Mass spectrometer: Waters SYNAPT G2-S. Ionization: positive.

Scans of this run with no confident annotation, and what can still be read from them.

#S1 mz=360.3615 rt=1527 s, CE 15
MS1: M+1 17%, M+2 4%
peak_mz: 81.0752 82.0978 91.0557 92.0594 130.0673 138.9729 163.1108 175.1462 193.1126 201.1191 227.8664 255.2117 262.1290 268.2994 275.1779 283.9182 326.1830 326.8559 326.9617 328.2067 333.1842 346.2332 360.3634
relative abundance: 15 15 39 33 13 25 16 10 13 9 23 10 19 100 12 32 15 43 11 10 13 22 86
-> [M]+ of C25H46N; a weak lead is Cetalkonium, CCCCCCCCCCCCCCCC[N+](C)(C)Cc1ccccc1 or something close to it. Some main peaks are unassigned, so the spectrum may be mixed.

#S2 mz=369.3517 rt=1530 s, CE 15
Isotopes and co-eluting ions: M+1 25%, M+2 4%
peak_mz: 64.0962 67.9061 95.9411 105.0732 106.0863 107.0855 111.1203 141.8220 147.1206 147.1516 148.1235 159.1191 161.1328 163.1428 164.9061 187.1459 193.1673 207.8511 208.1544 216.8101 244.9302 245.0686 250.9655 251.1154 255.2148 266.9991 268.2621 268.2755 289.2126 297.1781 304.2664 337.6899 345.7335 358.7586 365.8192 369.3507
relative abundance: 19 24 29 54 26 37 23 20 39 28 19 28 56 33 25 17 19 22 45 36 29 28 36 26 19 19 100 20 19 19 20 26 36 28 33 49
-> Tentative composition C27H45+. This spectrum alone may not be enough to confirm it. Some main peaks are unassigned, so the spectrum may be mixed.

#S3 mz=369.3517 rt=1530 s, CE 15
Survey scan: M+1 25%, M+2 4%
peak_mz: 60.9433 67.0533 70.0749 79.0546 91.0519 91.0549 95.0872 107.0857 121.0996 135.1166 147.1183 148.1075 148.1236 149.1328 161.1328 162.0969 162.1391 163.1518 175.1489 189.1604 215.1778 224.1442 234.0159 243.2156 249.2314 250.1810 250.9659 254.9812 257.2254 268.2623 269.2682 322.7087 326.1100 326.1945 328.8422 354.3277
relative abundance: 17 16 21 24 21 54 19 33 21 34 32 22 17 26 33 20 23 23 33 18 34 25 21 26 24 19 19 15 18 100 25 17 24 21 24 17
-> By mass alone: 149.1328 C11H17+, 107.0857 C8H11+, 79.0546 C6H7+.

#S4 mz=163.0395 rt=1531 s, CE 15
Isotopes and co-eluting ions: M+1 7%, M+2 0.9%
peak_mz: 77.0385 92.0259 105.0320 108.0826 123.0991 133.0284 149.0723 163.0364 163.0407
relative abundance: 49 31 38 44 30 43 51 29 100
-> Likely formula C9H6O3 ([M+H]+, ion C9H7O3+).
Fragment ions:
  163.0364: precursor
  133.0284: C8H5O2+ loss of CH2O
  105.0320: C7H5O+ loss of C2H2O2
  77.0385: C6H5+ loss of C3H2O3
Chance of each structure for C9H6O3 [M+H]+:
  0.26 3-hydroxycumarine, O=c1oc2ccccc2cc1O
  0.74 something else

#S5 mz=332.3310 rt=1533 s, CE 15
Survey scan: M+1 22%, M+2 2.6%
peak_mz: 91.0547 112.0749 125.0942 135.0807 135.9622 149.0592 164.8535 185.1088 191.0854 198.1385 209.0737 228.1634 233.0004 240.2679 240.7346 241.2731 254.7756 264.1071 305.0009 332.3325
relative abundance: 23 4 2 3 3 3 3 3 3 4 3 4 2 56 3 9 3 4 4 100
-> [M]+ of C23H42N; a weak lead is Benzyl-dimethyl-tetradecylammonium, CCCCCCCCCCCCCC[N+](C)(C)Cc1ccccc1 or something close to it. Likely class: Benzene and substituted derivatives. A better scan would help confirm this.
Fragment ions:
  332.3325: precursor
  240.2679: C16H34N+ loss of C7H8
  91.0547: C7H7+
Chance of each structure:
  0.58 Benzyl-dimethyl-tetradecylammonium, CCCCCCCCCCCCCC[N+](C)(C)Cc1ccccc1 as [M]+
  0.06 N-benzylhexadecan-1-amine, CCCCCCCCCCCCCCCCNCc1ccccc1 as [M+H]+
  0.03 Piptamine(antibiotic), CCCCCCCCCCCCCCCN(C)Cc1ccccc1 as [M+H]+
  0.33 something else

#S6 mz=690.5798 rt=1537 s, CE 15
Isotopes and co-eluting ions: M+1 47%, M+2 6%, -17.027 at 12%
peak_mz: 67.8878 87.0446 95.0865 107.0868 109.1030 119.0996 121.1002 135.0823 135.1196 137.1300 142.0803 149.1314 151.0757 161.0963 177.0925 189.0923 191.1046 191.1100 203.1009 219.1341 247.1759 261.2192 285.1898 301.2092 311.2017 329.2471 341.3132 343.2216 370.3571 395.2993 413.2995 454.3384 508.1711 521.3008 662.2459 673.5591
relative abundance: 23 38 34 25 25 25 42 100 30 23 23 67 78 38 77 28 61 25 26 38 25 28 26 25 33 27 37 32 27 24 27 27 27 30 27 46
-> By mass alone: 107.0868 C8H11+, 95.0865 C7H11+, 87.0446 C4H7O2+.

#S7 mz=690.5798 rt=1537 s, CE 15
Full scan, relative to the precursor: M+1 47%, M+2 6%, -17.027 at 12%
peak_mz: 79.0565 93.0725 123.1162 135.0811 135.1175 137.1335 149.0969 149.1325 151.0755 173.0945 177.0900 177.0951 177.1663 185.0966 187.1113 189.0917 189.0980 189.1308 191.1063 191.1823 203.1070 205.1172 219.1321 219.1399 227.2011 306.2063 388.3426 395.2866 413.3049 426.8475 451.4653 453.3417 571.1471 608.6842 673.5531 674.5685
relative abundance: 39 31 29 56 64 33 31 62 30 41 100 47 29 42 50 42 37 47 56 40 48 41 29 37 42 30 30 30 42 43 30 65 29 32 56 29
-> Precursor loses NH3 to 673.5531. By mass alone: 149.1325 C11H17+, 137.1335 C10H17+, 135.1175 C10H15+.

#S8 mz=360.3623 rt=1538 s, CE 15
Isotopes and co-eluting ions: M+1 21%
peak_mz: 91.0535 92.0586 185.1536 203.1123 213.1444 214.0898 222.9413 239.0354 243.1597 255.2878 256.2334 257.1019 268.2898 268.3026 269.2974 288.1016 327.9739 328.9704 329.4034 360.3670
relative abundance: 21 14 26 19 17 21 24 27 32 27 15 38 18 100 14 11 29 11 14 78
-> Tentative composition C25H46N+. Some main peaks are unassigned, so the spectrum may be mixed.

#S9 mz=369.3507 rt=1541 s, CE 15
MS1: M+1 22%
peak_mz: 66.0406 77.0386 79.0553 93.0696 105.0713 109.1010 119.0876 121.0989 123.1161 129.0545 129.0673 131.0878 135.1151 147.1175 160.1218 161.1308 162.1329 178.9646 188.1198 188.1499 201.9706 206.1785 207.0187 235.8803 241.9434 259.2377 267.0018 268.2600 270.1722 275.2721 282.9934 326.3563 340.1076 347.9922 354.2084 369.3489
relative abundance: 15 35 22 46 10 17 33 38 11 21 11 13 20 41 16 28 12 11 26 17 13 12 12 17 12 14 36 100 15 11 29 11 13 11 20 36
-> Tentative composition C27H45+. This spectrum alone may not be enough to confirm it. Some main peaks are unassigned, so the spectrum may be mixed.

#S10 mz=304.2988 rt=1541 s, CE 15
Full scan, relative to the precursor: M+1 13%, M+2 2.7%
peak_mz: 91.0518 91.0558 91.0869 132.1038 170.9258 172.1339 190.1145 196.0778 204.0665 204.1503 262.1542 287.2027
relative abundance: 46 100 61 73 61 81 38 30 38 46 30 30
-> Tentative composition C21H38N+. This spectrum alone may not be enough to confirm it. Some main peaks are unassigned, so the spectrum may be mixed.

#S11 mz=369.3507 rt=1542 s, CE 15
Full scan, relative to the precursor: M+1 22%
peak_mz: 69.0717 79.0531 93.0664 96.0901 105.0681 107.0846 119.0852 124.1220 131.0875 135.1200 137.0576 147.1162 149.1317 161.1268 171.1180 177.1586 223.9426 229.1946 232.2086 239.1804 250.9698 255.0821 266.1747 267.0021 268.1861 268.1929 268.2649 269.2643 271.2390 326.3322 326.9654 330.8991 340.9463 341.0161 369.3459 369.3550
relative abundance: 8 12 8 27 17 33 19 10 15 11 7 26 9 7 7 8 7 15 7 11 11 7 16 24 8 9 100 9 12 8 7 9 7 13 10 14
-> Tentative composition C27H45+. This spectrum alone may not be enough to confirm it. Some main peaks are unassigned, so the spectrum may be mixed.

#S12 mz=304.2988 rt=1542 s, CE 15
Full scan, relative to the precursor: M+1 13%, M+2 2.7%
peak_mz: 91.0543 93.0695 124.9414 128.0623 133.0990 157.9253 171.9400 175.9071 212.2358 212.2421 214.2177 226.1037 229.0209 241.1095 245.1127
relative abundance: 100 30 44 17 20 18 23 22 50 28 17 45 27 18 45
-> Tentative composition C21H38N+. Some main peaks are unassigned, so the spectrum may be mixed.

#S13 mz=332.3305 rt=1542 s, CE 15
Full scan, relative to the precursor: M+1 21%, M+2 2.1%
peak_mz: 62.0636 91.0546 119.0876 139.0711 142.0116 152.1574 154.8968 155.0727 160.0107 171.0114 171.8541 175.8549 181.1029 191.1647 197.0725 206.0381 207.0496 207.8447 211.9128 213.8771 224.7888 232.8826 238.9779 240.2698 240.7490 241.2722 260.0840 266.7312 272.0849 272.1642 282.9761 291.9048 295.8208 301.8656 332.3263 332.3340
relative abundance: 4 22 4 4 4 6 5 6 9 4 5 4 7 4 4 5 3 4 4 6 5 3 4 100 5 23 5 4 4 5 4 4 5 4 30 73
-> [M]+ of C23H42N; a weak lead is Benzyl-dimethyl-tetradecylammonium, CCCCCCCCCCCCCC[N+](C)(C)Cc1ccccc1 or something close to it. Likely class: Benzene and substituted derivatives.
Fragment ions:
  332.3263: precursor
  240.2698: C16H34N+ loss of C7H8
  91.0546: C7H7+
Chance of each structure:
  0.62 Benzyl-dimethyl-tetradecylammonium, CCCCCCCCCCCCCC[N+](C)(C)Cc1ccccc1 as [M]+
  0.07 N-benzylhexadecan-1-amine, CCCCCCCCCCCCCCCCNCc1ccccc1 as [M+H]+
  0.03 Piptamine(antibiotic), CCCCCCCCCCCCCCCN(C)Cc1ccccc1 as [M+H]+
  0.28 something else

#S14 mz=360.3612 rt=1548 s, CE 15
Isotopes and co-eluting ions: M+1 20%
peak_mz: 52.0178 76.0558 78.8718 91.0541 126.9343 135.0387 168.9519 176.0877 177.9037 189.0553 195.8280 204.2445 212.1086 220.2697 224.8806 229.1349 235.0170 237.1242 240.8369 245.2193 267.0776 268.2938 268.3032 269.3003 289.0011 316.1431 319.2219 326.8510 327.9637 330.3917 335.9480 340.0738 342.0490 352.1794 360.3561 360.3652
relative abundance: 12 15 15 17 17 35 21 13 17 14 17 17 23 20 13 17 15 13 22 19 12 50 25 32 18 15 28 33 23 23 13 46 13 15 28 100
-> Tentative composition C25H46N+. Some main peaks are unassigned, so the spectrum may be mixed.

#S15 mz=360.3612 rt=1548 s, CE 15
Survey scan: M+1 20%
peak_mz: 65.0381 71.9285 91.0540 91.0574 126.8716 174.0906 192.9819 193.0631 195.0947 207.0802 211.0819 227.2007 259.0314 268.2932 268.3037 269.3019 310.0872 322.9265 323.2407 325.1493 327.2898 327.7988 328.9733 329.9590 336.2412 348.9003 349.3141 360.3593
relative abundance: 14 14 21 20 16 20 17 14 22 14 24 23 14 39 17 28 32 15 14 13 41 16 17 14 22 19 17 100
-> Tentative composition C25H46N+. A better scan would help confirm this. Some main peaks are unassigned, so the spectrum may be mixed.
